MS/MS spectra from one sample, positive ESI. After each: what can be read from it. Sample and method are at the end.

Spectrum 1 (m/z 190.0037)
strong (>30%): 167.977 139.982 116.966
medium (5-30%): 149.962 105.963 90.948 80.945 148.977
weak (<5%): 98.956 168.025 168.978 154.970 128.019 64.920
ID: Likely inorganic or metal-containing ion. Estimated probability 0.80. RT 305 s.

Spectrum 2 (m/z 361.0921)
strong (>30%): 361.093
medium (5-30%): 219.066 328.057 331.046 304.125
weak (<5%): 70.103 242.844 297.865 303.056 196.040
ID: C18H17O8+; most likely C18H16O8 as [M+H]+. No structure assigned. Estimated probability 0.70. RT 393 s.
Chance of each structure for C18H16O8 [M+H]+: 0.31 Sideritoflavone, COc1c(OC)c(O)c2c(=O)cc(-c3ccc(O)c(O)c3)oc2c1OC; 0.09 Thymonin, COc1cc(-c2cc(=O)c3c(O)c(O)c(OC)c(OC)c3o2)ccc1O; 0.05 Sudachitin, COc1cc(-c2cc(=O)c3c(O)c(OC)c(O)c(OC)c3o2)ccc1O; 0.55 not listed
Peak assignments: 361.093 C18H17O8+ (precursor); 331.046 C16H11O8+ loss of C2H6; 328.057 C17H12O7+•; 219.066 C12H11O4+

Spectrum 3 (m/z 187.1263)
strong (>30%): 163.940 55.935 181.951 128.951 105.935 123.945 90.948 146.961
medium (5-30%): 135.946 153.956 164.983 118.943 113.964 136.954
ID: Tentative composition C9H19N2S+. This spectrum alone may not be enough to confirm it. Much of the strong signal is not assigned to this ion. RT 57 s.

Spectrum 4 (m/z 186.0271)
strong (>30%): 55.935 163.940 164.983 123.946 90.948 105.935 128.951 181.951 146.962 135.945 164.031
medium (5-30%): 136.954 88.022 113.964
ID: Likely inorganic or metal-containing ion. Estimated probability 0.65. RT 58 s.

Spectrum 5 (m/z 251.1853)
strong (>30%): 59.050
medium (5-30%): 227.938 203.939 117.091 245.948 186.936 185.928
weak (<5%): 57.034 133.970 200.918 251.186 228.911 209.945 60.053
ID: [M+H]+ of C12H26O5; best candidate, uncertain: Tetrapropylene glycol, CC(O)COC(C)COC(C)COC(C)CO. Class: Organooxygen compounds. Estimated probability 0.56. RT 87 s.
Chance of each structure for C12H26O5 [M+H]+: 0.56 Tetrapropylene glycol, CC(O)COC(C)COC(C)COC(C)CO; 0.04 CC(O)COC(C)COCC(C)OCC(C)O; 0.40 not listed
Peak assignments: 251.186 C12H27O5+ (precursor); 117.091 C6H13O2+; 59.050 C3H7O+

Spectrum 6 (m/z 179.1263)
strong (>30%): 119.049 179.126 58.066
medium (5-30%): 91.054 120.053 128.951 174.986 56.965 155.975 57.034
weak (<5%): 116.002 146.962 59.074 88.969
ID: Ion formula C11H16NO+; adduct and structure open. What was isolated is the M+1 isotope of that ion. Estimated probability 0.98. RT 458 s.

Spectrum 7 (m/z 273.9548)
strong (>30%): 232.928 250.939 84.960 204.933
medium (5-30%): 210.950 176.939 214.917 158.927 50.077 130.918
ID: Likely inorganic or metal-containing ion. Estimated probability 0.80. RT 112 s.

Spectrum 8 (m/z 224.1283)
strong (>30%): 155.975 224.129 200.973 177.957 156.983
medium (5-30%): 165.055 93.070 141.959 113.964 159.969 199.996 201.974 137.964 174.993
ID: Tentative composition C12H18NO3+. This spectrum alone may not be enough to confirm it. Much of the strong signal is not assigned to this ion. RT 503 s.

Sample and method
MS platform: Q-Exactive plus
Preparation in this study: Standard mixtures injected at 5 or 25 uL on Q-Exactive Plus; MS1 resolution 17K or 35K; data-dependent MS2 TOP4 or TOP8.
Method: MS1 resolution 35K, TOP4
Dose: concentration level 4
Material: NIH standard mixture
Run type: standard
Project: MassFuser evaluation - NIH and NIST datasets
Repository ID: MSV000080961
